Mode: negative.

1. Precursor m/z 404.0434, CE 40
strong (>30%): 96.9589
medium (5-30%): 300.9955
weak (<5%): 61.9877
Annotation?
Likely inorganic or metal-containing ion. This scan alone may not settle the call. Estimated probability 0.78. tR 2.0 min.

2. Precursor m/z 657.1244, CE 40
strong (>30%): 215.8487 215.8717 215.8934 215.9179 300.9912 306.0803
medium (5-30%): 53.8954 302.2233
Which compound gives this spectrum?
Likely inorganic or metal-containing ion. Estimated probability 0.65. tR 2.0 min.

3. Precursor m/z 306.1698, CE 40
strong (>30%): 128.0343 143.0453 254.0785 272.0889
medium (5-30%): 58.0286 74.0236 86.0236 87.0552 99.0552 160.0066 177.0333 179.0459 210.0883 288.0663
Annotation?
Unknown. The spectrum may be mixed. tR 2.0 min.

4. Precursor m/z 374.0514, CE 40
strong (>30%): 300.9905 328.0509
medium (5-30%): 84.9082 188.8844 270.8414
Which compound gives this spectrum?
Likely inorganic or metal-containing ion. This scan alone may not settle the call. Estimated probability 0.78. tR 2.0 min.

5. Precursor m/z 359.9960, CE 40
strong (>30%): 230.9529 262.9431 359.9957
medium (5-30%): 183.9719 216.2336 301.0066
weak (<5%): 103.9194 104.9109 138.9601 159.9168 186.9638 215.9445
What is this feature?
Likely inorganic or metal-containing ion. Estimated probability 0.80. tR 2.0 min.

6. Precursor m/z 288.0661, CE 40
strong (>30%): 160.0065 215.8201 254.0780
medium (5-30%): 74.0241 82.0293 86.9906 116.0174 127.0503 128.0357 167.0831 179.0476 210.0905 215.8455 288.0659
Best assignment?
Unknown. tR 2.0 min.

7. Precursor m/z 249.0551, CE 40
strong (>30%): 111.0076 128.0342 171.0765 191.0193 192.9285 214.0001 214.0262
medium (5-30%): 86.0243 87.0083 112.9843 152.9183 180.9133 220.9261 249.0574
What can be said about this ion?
Main product ions: 171.0765 C7H11N2O3-, 128.0342 C5H6NO3-, 111.0076 C5H3O3-. Tentatively gamma-Glutamylcysteine, NC(CCC(=O)NC(CS)C(=O)O)C(=O)O (C8H14N2O5S, [M-H]-). Much of the strong signal is not assigned to this ion. tR 2.0 min.

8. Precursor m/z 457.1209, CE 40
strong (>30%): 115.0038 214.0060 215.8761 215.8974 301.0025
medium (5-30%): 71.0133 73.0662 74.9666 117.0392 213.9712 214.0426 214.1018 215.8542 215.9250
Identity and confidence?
The ion is C16H25O15-. This scan alone may not settle the call. Much of the strong signal is not assigned to this ion. tR 2.0 min.

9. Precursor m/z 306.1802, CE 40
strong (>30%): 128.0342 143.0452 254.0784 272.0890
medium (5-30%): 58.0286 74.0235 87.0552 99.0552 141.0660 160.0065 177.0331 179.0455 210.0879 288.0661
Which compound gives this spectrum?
No annotation. The spectrum may be mixed. tR 2.0 min.

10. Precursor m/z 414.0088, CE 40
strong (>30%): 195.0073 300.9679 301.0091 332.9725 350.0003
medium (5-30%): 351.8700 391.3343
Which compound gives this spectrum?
Candidate ion formulas, none certain: C18H13BrN3O4- (79% of fragment height). tR 2.0 min.

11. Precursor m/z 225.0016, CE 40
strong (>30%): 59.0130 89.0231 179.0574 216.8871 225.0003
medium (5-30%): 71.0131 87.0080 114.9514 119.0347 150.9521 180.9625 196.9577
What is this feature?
The ion is C7H6NaO7-. Another ion of the same compound would help confirm this. Much of the strong signal is not assigned to this ion. The spectrum may be mixed. tR 2.0 min.

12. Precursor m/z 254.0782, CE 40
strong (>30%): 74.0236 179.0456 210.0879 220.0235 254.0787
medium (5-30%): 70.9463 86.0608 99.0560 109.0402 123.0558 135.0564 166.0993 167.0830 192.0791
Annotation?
Neutral losses: CO2 to 210.0879, C2H5NO2 to 179.0456. tR 2.0 min.

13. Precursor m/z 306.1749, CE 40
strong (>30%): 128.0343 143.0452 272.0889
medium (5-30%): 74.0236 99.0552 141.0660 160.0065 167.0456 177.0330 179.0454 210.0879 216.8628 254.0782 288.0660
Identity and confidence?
Unknown. The spectrum may be mixed. tR 2.0 min.

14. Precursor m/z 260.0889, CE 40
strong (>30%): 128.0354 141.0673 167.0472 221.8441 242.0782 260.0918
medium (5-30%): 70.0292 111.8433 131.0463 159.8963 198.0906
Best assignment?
Unassigned. The spectrum may be mixed. tR 2.0 min.

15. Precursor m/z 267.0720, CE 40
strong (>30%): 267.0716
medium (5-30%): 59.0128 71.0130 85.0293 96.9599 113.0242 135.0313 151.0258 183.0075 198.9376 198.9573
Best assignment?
Fragment formulas: 113.0242 C5H5O3-, 85.0293 C4H5O2-, 71.0130 C3H3O2-, 59.0128 C2H3O2-. The ion is C9H15O9-. tR 2.1 min.

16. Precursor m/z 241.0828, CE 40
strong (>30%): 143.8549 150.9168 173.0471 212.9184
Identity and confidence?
Likely inorganic or metal-containing ion. This scan alone may not settle the call. Estimated probability 0.78. tR 2.1 min.

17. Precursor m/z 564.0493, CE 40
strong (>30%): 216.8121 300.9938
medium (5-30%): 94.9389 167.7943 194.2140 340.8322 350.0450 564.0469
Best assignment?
Likely inorganic or metal-containing ion. Estimated probability 0.65. tR 2.1 min.

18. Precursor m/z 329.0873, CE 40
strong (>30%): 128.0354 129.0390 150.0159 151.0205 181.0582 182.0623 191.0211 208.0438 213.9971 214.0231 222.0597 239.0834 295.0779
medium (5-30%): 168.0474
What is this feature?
Tentative composition C14H17O9-. This scan alone may not settle the call. The spectrum may be mixed. tR 2.1 min.

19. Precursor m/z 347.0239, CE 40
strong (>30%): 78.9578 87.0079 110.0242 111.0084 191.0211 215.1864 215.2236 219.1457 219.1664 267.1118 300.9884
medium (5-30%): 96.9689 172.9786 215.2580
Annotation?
No confident match or formula. The spectrum may be mixed. tR 2.1 min.

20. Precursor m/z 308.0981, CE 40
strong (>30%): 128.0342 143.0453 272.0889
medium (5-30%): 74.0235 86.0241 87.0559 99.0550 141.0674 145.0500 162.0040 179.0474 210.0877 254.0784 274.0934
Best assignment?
Neutral losses: C6H12O6 to 128.0342. The spectrum may be mixed. tR 2.1 min.

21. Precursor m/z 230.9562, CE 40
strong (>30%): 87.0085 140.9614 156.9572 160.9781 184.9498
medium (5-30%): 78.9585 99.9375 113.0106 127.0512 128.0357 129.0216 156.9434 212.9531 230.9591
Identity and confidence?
Likely inorganic or metal-containing ion. Estimated probability 0.65. The spectrum may be mixed. tR 2.1 min.

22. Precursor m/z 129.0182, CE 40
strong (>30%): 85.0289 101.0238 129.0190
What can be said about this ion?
Main product ions: 101.0238 C4H5O3-, 85.0289 C4H5O2-. C5H5O4-; most likely C5H6O4 as [M-H]-. No structure assigned. Estimated probability 0.80. tR 2.1 min.

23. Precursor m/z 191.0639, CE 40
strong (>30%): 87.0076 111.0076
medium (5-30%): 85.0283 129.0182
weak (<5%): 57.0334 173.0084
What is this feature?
Unassigned. The spectrum may be mixed. tR 2.1 min.

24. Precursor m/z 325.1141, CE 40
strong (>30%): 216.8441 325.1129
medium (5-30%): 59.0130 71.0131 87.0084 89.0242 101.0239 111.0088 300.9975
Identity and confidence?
The ion is C12H21O10-. This scan alone may not settle the call. tR 2.1 min.

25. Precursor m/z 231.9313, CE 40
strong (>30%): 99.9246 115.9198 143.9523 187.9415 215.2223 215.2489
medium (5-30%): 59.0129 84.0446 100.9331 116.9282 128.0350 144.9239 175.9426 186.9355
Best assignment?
Likely inorganic or metal-containing ion. Estimated probability 0.80. tR 2.1 min.

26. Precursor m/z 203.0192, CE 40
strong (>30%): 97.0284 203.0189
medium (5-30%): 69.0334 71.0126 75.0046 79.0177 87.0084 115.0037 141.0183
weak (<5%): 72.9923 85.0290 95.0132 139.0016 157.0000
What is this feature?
Main product ions: 97.0284 C5H5O2-, 69.0334 C4H5O-. Tentatively Daucic acid, O=C(O)C1=CC(O)C(O)C(C(=O)O)O1 (C7H8O7, [M-H]-). Estimated probability 0.61. tR 2.1 min.
Possible structures for C7H8O7 [M-H]- (probability): Daucic acid, O=C(O)C1=CC(O)C(O)C(C(=O)O)O1 (61%); O=C(O)CC(O)C1OC(=O)C(O)=C1O (4%); something else (35%)

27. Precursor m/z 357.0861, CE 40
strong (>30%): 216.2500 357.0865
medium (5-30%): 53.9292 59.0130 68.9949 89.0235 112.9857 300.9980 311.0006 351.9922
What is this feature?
No annotation. tR 2.1 min.

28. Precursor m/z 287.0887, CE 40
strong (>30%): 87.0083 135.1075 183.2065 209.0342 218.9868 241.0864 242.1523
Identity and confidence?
Tentative composition C11H15N2O7-. This scan alone may not settle the call. The spectrum may be mixed. tR 2.1 min.

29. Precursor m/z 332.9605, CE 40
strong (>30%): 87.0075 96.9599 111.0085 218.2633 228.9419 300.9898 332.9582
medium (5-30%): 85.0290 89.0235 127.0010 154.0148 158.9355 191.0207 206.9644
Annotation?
Unknown. The spectrum may be mixed. tR 2.1 min.

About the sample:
Sample origin: Triticum aestivum
Acquired on: Thermo Q Exactive HF-X Orbitrap
Preparation in this study: Grains (100 mg) ground in liquid nitrogen, extracted with 80% methanol, diluted to 53% methanol. Hypersil Gold C18 column, 12-min gradient, Q Exactive HF-X, positive and negative polarity.
Material: grain
Strain: Zhengmai 7698
Method: negative polarity, C18
Extract: 80% methanol
Sample: sample source: wheat grains
Study: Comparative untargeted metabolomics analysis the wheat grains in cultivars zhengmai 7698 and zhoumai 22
